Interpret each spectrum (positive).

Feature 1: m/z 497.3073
vs (>50%)	497.308 [C23H41N6O6+ precursor]
s (15-50%)	229.129 [C9H17N4O3+], 342.213 [C15H28N5O4+]
m (4-15%)	114.066 [C4H8N3O+], 166.097 [C8H12N3O+], 212.103 [C9H14N3O3+]
w (<4%)	116.071, 170.081 [C8H12NO3+], 343.216, 479.297 [C23H39N6O5+ (H2O lost)]
ID: Likely formula C23H40N6O6 ([M+H]+, ion C23H41N6O6+). Eluted at 181 s.

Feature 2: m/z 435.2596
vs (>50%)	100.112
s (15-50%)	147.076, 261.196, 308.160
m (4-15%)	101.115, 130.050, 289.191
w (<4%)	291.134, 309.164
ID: Fragments with one fitting formula: 147.076 C5H11N2O3+, 130.050 C5H8NO3+, 100.112 C6H14N+. Formula candidates: C22H35N4O5+, score 0.24. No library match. Eluted at 136 s.

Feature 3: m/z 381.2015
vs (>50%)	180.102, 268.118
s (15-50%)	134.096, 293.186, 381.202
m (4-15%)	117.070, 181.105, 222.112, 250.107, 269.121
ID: Fragments with one fitting formula: 134.096 C9H12N+, 117.070 C9H9+. Formula candidates: C19H29N2O6+, score 0.32. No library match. Eluted at 157 s.

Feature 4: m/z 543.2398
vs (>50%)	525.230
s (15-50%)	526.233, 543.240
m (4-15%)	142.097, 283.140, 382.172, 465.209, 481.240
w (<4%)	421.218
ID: Losses from the precursor: H2O to 525.230. Fragments with one fitting formula: 142.097 C6H12N3O+. Formula candidates: C22H35N6O10+, score 0.15. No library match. Eluted at 38 s.

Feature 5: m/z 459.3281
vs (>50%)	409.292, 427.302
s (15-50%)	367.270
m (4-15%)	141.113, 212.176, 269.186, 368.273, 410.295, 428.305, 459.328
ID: Losses from the precursor: CH4O to 427.302. No confident formula. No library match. Eluted at 163 s.

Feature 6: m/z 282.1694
vs (>50%)	264.159 [C15H22NO3+ (H2O lost)], 282.170 [C15H24NO4+ precursor]
m (4-15%)	265.163
w (<4%)	135.080, 150.091, 246.148
ID: Likely Cycloheximide, CC1CC(C)C(=O)C(C(O)CC2CC(=O)NC(=O)C2)C1 (C15H23NO4, [M+H]+). Eluted at 161 s.
Structure candidates for C15H23NO4 [M+H]+, most likely first: 78% Cycloheximide, CC1CC(C)C(=O)C(C(O)CC2CC(=O)NC(=O)C2)C1; 4% CC1CCC2CC(=O)N(C)C3OC4(C)CCC1C23OO4; 4% 11-azaartemisinin, CC1CCC2C(C)C(O)=NC3OC4(C)CCC1C32OO4; 14% none of these

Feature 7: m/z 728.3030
vs (>50%)	640.287, 682.298 [C31H45N7NaO7S+ (CH2O2 lost)]
s (15-50%)	414.155, 496.161, 597.245, 641.292, 666.303 [C31H45N7NaO6S+ (CH2O3 lost)], 710.293 [C32H45N7NaO8S+ (H2O lost)], 728.303 [C32H47N7NaO9S+ precursor]
m (4-15%)	468.165
ID: Likely formula C32H47N7O9S ([M+Na]+, ion C32H47N7NaO9S+). Another ion of the same compound would help confirm this. Eluted at 153 s.

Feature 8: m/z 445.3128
vs (>50%)	409.292 [C20H37N6O3+ (2 H2O lost)], 427.302 [C20H39N6O4+ (H2O lost)]
s (15-50%)	367.270 [C19H35N4O3+ (CH6N2O2 lost)]
m (4-15%)	141.113 [C6H13N4+], 142.097 [C6H12N3O+], 212.175 [C11H22N3O+], 269.186 [C14H25N2O3+], 368.273, 410.295, 428.305
ID: Ion formula probably C20H41N6O5+. Another ion of the same compound would help confirm this. Eluted at 162 s.

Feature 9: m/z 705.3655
vs (>50%)	201.123 [C9H17N2O3+], 243.134 [C11H19N2O4+]
s (15-50%)	305.218 [C13H29N4O4+], 331.234 [C15H31N4O4+], 443.250, 547.345
m (4-15%)	227.139 [C11H19N2O3+], 244.138, 401.239, 445.229
ID: Ion formula probably C30H53N6O13+. Eluted at 140 s.

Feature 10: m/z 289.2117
vs (>50%)	226.144 [C12H20NO3+ (C2H9NO lost)]
s (15-50%)	184.133 [C10H18NO2+]
m (4-15%)	114.055 [C5H8NO2+], 149.096 [C10H13O+], 166.123, 167.107, 169.086, 208.133 [C12H18NO2+ (C2H11NO2 lost)], 227.147, 244.154 [C12H22NO4+ (C2H7N lost)]
ID: Ion formula probably C14H29N2O4+. Eluted at 170 s.

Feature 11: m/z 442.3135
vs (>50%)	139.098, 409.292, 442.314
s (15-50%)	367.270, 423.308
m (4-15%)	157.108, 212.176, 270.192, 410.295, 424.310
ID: Fragments with one fitting formula: 157.108 C6H13N4O+, 139.098 C6H11N4+. No confident formula. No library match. Eluted at 176 s.

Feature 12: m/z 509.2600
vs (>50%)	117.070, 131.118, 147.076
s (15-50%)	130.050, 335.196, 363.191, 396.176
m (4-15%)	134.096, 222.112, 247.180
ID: Fragments with one fitting formula: 147.076 C5H11N2O3+, 134.096 C9H12N+, 130.050 C5H8NO3+, 117.070 C9H9+. Formula candidates: C24H37N4O8+, score 0.10. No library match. Eluted at 124 s.

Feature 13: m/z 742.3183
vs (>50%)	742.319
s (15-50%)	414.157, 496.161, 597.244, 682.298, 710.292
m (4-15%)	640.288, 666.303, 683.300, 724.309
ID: Losses from the precursor: H2O to 724.309, CH4O to 710.292, C2H4O2 to 682.298. No confident formula. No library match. Eluted at 172 s.

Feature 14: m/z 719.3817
vs (>50%)	201.123 [C9H17N2O3+], 243.134 [C11H19N2O4+]
s (15-50%)	319.234 [C14H31N4O4+], 345.249 [C16H33N4O4+], 561.361
m (4-15%)	227.139 [C11H19N2O3+], 401.239, 443.250, 459.245, 587.376
ID: Likely formula C31H54N6O13 ([M+H]+, ion C31H55N6O13+). Eluted at 145 s.

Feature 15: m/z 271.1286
vs (>50%)	136.076 [C8H10NO+], 182.081 [C9H12NO3+ (C3H7NO2 lost)], 200.092 [C9H14NO4+ (C3H5NO lost)], 253.118 [C12H17N2O4+ (H2O lost)]
s (15-50%)	114.055 [C5H8NO2+], 154.086 [C8H12NO2+], 207.113 [C11H15N2O2+ (CH2O2 + H2O lost)]
m (4-15%)	164.071 [C9H10NO2+], 225.123 [C11H17N2O3+ (CH2O2 lost)], 271.128 [C12H19N2O5+ precursor]
ID: [M+H]+ of C12H18N2O5; a weak lead is Bacilysin, CC(N)C(=O)NC(CC1CCC(=O)C2OC12)C(=O)O or something close to it. Eluted at 36 s.
Structure candidates for C12H18N2O5 [M+H]+, most likely first: 42% Bacilysin, CC(N)C(=O)NC(CC1CCC(=O)C2OC12)C(=O)O; 23% CC(N)C(=O)OC(=O)C(N)CC1CCC(=O)C2OC12; 6% CC(N)C(=O)NC1(CC(=O)O)CCC2C(C(=O)O)C21; 29% none of these

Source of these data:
Species: Streptomyces sp.
MS platform: Q Exactive
Extract: methanol
Time: 14 days
Medium: ISP-2 agar
Material: culture extract
Method: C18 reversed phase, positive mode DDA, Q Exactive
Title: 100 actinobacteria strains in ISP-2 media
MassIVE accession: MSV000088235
